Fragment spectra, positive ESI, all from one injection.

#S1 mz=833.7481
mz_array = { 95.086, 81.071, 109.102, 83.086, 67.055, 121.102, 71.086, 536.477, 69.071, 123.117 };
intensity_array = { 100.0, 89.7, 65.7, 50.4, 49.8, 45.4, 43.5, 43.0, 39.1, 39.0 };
Small ions: 109.102 C8H13+, 95.086 C7H11+, 83.086 C6H11+, 81.071 C6H9+, 71.086 C5H11+, 69.071 C5H9+, 67.055 C5H7+. No formula scored well. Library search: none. Elutes at 19.4 min. CE 27.5.

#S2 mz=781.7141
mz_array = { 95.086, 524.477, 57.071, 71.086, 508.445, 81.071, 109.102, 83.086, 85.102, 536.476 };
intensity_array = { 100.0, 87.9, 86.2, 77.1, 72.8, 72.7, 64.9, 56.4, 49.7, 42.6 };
Ion formula probably C48H94NO6+. Elutes at 19.5 min. CE 27.5.

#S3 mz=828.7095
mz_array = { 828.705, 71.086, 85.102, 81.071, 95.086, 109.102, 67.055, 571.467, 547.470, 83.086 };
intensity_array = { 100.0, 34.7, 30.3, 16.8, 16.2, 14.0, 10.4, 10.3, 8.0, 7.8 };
Small ions: 109.102 C8H13+, 95.086 C7H11+, 85.102 C6H13+, 83.086 C6H11+, 81.071 C6H9+, 71.086 C5H11+, 67.055 C5H7+. No formula scored well. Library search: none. Elutes at 19.8 min. CE 27.5.

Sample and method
Species: Homo sapiens
MS platform: Thermo Q Exactive Orbitrap
Study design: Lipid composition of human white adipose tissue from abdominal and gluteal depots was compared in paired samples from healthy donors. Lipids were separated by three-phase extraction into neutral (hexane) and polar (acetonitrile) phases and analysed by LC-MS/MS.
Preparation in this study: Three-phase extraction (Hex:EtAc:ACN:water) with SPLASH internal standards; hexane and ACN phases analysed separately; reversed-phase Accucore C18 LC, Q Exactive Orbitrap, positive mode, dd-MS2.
Clinical group: healthy
Material: adipose tissue
Extract: hexane phase (neutral lipids)
Sample: extraction phase: HEX
Data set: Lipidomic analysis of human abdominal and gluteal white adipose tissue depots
